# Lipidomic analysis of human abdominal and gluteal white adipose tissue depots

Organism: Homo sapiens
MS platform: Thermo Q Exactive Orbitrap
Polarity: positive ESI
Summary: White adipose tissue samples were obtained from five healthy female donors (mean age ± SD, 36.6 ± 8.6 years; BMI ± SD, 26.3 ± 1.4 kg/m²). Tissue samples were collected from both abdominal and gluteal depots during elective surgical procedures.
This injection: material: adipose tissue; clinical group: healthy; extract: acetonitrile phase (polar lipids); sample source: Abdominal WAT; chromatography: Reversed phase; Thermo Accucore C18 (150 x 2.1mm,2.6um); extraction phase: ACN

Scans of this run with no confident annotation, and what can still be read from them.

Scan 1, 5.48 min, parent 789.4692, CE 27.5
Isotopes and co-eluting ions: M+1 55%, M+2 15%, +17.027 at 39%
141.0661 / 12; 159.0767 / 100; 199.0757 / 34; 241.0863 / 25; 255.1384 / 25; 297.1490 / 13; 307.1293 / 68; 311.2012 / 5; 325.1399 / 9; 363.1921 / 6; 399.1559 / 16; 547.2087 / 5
Low-mass fragments fit 159.0767 C6H11N2O3+, 141.0661 C6H9N2O2+.

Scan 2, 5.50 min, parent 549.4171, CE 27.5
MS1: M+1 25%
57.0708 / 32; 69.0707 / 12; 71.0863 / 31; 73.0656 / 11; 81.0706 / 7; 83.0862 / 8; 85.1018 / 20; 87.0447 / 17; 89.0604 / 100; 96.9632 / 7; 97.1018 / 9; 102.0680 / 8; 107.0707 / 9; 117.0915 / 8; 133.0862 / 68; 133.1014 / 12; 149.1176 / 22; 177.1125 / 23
Likely multiply charged ion. Another ion of the same compound would help confirm this.

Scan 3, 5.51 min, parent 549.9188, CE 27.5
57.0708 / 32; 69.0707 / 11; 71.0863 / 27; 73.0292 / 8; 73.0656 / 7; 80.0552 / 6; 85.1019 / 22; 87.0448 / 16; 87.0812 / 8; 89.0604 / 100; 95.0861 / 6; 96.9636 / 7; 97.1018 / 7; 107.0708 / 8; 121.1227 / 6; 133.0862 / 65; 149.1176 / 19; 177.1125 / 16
Low-mass fragments fit 149.1176 C7H17O3+, 133.0862 C6H13O3+, 107.0708 C4H11O3+, 97.1018 C7H13+, 95.0861 C7H11+, 89.0604 C4H9O2+, 87.0812 C5H11O+, 87.0448 C4H7O2+, 85.1019 C6H13+, 73.0656 C4H9O+, 73.0292 C3H5O2+, 71.0863 C5H11+, 69.0707 C5H9+. The spectrum may be mixed.

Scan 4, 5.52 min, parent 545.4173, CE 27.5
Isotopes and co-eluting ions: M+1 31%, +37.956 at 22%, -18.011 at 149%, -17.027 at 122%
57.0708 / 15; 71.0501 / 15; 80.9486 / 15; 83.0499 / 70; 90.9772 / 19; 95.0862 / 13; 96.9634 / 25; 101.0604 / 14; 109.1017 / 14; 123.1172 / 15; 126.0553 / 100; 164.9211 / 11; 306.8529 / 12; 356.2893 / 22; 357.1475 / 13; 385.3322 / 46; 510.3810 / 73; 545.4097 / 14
Candidate ion formulas, none certain: C29H57N2O7+ (52% of fragment height). Assuming C29H57N2O7+: fragment formulas: 510.3810 C29H52NO6+, 385.3322 C23H45O4+, 126.0553 C6H8NO2+, 123.1172 C9H15+, 109.1017 C8H13+, 101.0604 C5H9O2+, 95.0862 C7H11+, 83.0499 C5H7O+, 71.0501 C4H7O+, 57.0708 C4H9+. Losses from the precursor: H2O + NH3 to 510.3810.

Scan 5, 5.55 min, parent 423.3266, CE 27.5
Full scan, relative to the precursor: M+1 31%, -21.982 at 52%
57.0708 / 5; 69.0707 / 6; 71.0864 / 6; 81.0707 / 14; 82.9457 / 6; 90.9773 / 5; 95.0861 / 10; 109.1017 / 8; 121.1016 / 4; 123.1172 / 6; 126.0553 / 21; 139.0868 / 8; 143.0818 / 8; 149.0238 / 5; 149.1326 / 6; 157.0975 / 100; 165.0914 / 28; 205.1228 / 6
Tentative composition C29H43O2+. Some main peaks are unassigned, so the spectrum may be mixed.

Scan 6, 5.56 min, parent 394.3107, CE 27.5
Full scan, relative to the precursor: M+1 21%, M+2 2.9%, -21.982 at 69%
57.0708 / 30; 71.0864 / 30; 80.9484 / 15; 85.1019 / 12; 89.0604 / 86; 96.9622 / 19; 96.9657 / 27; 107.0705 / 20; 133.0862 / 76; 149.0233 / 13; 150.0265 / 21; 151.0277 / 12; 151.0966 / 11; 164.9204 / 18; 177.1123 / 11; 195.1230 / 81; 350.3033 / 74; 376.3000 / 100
Losses from the precursor: H2O to 376.3000. Low-mass fragments fit 133.0862 C6H13O3+, 107.0705 C4H11O3+, 89.0604 C4H9O2+, 85.1019 C6H13+, 71.0864 C5H11+.

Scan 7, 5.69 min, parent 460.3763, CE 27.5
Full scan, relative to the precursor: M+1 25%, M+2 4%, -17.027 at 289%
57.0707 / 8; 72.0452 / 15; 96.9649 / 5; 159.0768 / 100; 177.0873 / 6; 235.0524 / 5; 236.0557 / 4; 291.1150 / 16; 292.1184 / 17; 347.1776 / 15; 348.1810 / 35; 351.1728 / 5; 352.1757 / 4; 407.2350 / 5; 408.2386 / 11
Low-mass fragments fit 159.0768 C6H11N2O3+, 72.0452 C3H6NO+, 57.0707 C4H9+.

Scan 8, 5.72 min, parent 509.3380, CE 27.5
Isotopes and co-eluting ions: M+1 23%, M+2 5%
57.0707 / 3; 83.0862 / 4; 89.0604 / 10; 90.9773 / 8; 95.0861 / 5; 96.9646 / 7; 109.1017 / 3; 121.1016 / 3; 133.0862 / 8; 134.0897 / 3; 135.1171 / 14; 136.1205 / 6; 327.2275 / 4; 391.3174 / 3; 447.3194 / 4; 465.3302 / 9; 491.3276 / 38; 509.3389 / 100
Candidate ion formulas, none certain: C23H49N4O6S+ (63% of fragment height). Losses from the precursor: H2O to 491.3276. Low-mass fragments fit 135.1171 C10H15+, 133.0862 C6H13O3+, 121.1016 C9H13+, 109.1017 C8H13+, 95.0861 C7H11+, 89.0604 C4H9O2+, 83.0862 C6H11+.

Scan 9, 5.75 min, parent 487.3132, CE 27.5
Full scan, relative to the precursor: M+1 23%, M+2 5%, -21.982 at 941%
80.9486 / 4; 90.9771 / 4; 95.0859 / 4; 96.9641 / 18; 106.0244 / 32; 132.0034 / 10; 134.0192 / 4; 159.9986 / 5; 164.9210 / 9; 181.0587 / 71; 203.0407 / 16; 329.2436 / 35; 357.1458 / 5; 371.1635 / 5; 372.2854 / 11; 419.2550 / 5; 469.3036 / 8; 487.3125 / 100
Losses from the precursor: H2O to 469.3036. Low-mass fragments fit 95.0859 C7H11+.

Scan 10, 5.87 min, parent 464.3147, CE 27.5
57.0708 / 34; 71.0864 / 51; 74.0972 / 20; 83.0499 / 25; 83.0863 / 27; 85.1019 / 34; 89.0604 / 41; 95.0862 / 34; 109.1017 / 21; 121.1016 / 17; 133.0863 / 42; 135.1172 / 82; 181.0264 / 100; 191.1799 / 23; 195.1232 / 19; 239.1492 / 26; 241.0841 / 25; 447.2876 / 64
Candidate ion formulas, none certain: C23H47NO6P+ (95% of fragment height). Assuming C23H47NO6P+: peaks explained: 447.2876 C23H44O6P+, 241.0841 C8H18O6P+, 191.1799 C14H23+, 181.0264 C5H10O5P+, 135.1172 C10H15+, 121.1016 C9H13+, 109.1017 C8H13+, 95.0862 C7H11+, 85.1019 C6H13+, 83.0863 C6H11+, 83.0499 C5H7O+, 74.0972 C4H12N+, 71.0864 C5H11+, 57.0708 C4H9+. The spectrum may be mixed.

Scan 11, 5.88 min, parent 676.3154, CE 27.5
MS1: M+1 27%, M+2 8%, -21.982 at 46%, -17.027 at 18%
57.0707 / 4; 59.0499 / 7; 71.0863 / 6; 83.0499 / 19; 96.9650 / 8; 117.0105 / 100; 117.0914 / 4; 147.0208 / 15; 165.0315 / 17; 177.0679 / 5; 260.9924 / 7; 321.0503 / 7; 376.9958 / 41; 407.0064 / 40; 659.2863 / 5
Low-mass fragments fit 83.0499 C5H7O+, 71.0863 C5H11+, 59.0499 C3H7O+.

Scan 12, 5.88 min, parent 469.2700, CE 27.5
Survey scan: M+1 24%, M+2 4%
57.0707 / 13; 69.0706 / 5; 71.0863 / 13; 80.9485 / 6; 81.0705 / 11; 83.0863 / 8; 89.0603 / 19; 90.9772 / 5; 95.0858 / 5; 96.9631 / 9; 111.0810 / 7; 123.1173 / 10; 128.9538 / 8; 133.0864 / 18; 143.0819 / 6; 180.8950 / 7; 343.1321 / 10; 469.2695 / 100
Low-mass fragments fit 143.0819 C6H11N2O2+, 133.0864 C6H13O3+, 123.1173 C9H15+, 111.0810 C7H11O+, 95.0858 C7H11+, 89.0603 C4H9O2+, 83.0863 C6H11+, 81.0705 C6H9+, 71.0863 C5H11+, 69.0706 C5H9+, 57.0707 C4H9+.

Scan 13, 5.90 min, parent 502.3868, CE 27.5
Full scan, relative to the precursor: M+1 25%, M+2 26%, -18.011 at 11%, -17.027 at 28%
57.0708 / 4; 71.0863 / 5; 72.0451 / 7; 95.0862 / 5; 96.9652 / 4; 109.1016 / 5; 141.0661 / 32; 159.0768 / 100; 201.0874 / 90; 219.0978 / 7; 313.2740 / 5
Candidate ion formulas, none certain: C26H52N3O6+ (87% of fragment height). Low-mass fragments fit 159.0768 C6H11N2O3+, 141.0661 C6H9N2O2+, 95.0862 C7H11+, 72.0451 C3H6NO+.

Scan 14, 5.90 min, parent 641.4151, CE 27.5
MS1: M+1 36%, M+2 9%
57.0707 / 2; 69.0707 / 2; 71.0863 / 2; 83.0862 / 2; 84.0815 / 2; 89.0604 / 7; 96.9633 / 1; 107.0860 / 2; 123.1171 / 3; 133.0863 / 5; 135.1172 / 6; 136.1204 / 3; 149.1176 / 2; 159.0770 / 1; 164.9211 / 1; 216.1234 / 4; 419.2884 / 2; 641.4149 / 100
Candidate ion formulas, none certain: C35H58N2NaO7+ (75% of fragment height). Low-mass fragments fit 159.0770 C6H11N2O3+, 149.1176 C7H17O3+, 135.1172 C10H15+, 133.0863 C6H13O3+, 123.1171 C9H15+, 107.0860 C8H11+, 89.0604 C4H9O2+, 84.0815 C5H10N+, 83.0862 C6H11+, 71.0863 C5H11+, 69.0707 C5H9+.

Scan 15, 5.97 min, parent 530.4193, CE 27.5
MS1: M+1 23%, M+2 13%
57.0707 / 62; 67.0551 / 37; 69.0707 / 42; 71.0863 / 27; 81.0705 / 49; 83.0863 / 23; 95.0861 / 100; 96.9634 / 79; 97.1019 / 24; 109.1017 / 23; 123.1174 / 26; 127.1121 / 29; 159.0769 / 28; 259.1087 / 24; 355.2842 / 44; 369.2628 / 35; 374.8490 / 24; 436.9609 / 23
Low-mass fragments fit 159.0769 C6H11N2O3+, 127.1121 C8H15O+, 123.1174 C9H15+, 109.1017 C8H13+, 97.1019 C7H13+, 95.0861 C7H11+, 83.0863 C6H11+, 81.0705 C6H9+, 71.0863 C5H11+, 69.0707 C5H9+, 67.0551 C5H7+.

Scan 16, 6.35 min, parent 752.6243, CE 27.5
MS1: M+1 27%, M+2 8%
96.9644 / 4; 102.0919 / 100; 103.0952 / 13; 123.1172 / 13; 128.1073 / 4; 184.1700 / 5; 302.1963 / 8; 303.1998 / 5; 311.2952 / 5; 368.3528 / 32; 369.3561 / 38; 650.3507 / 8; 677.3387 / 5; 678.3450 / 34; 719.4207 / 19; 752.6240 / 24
Low-mass fragments fit 123.1172 C9H15+, 102.0919 C5H12NO+.

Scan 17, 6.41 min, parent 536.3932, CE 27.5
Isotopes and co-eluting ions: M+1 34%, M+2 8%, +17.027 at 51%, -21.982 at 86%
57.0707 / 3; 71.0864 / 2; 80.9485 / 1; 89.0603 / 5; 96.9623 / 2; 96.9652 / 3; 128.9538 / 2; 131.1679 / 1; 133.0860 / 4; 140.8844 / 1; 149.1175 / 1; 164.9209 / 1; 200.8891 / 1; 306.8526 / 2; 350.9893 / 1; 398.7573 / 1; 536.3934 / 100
Low-mass fragments fit 149.1175 C7H17O3+, 133.0860 C6H13O3+, 89.0603 C4H9O2+, 71.0864 C5H11+, 57.0707 C4H9+.

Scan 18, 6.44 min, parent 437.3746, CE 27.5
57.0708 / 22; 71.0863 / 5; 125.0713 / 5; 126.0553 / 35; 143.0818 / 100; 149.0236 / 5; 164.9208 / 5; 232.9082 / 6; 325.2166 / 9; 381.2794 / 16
Low-mass fragments fit 143.0818 C6H11N2O2+, 126.0553 C6H8NO2+. The spectrum may be mixed.

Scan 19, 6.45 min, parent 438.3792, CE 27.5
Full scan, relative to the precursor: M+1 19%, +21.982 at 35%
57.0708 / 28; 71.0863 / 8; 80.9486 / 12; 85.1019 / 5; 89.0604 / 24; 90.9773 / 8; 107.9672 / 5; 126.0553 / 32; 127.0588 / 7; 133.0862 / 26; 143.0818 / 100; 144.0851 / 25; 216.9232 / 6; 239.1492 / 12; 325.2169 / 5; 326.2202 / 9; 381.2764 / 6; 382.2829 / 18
Composition C23H52NO6+; not identified further. A better scan would help confirm this.

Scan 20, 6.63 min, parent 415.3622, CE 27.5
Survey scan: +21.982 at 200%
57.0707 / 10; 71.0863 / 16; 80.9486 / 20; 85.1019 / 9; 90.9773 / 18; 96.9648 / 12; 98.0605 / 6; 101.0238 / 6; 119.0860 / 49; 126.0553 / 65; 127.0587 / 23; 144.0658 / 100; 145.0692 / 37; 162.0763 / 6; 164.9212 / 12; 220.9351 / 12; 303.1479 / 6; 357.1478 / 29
Composition C24H48NO4+; not identified further. What was isolated is the M+1 isotope of that ion.

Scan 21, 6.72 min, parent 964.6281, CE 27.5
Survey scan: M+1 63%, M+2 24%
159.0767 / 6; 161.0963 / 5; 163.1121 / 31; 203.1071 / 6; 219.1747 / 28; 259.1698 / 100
Low-mass fragments fit 163.1121 C11H15O+, 159.0767 C6H11N2O3+.

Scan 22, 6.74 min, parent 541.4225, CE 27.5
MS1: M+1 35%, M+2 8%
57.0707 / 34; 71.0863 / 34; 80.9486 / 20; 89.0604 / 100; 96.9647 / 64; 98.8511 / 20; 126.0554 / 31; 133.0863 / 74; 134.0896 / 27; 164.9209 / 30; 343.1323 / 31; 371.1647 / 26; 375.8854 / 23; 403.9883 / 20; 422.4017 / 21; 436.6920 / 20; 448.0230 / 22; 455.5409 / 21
Low-mass fragments fit 133.0863 C6H13O3+, 126.0554 C6H8NO2+, 89.0604 C4H9O2+, 71.0863 C5H11+, 57.0707 C4H9+.

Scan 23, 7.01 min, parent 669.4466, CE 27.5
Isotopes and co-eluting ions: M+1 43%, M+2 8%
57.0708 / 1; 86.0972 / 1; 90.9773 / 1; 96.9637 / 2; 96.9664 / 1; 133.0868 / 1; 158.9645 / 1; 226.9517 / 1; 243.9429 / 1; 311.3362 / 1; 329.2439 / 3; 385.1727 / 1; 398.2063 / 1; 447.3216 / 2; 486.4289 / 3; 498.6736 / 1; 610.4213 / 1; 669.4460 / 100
Low-mass fragments fit 133.0868 C6H13O3+, 86.0972 C5H12N+.

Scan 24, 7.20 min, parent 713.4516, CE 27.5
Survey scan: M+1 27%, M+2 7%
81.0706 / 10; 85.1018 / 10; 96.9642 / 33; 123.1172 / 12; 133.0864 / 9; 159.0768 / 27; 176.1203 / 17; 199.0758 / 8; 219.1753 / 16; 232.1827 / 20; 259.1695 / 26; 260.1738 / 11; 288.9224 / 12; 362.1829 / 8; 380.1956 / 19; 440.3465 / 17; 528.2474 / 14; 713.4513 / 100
Low-mass fragments fit 159.0768 C6H11N2O3+, 133.0864 C6H13O3+, 123.1172 C9H15+, 85.1018 C6H13+, 81.0706 C6H9+.

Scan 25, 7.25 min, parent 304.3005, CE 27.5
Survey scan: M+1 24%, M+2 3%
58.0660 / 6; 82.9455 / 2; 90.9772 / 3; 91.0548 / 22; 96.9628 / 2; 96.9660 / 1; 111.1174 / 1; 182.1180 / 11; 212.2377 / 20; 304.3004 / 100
[M]+ of C21H38N; a weak lead is Benzododecinium, CCCCCCCCCCCC[N+](C)(C)Cc1ccccc1 or something close to it. This spectrum alone may not be enough to confirm it.
Chance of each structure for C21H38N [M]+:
Benzododecinium, CCCCCCCCCCCC[N+](C)(C)Cc1ccccc1 (0.60)
something else (0.40)
Fragment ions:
58.0660 C3H8N+
91.0548 C7H7+
111.1174 C8H15+
212.2377 C14H30N+ (loss of C7H8)
304.3004 C21H38N+ precursor
